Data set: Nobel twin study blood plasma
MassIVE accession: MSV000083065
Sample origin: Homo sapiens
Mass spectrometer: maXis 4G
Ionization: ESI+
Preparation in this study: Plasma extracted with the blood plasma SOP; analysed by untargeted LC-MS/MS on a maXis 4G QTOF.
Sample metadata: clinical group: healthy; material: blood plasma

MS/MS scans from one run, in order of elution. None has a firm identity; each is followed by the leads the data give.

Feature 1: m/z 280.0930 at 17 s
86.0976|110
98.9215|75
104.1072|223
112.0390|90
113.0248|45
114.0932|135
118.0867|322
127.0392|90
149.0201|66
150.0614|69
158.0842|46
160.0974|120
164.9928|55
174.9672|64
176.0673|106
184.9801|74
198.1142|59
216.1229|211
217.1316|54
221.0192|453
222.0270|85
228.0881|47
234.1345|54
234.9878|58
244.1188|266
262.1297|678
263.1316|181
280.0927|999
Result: Mass differences fit C3H9N to 221.0192. Composition C8H20NNaO6P+; not identified further. This scan alone may not settle the call.

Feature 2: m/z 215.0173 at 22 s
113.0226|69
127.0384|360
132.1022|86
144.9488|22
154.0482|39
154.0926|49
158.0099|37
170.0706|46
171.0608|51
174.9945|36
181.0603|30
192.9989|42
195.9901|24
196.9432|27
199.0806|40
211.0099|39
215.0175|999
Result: Best ion formula, uncertain: C6H8NaO7+. This scan alone may not settle the call.

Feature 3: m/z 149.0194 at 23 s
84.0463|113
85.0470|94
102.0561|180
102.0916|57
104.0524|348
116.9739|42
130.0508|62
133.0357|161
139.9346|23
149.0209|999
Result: No confident formula. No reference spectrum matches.
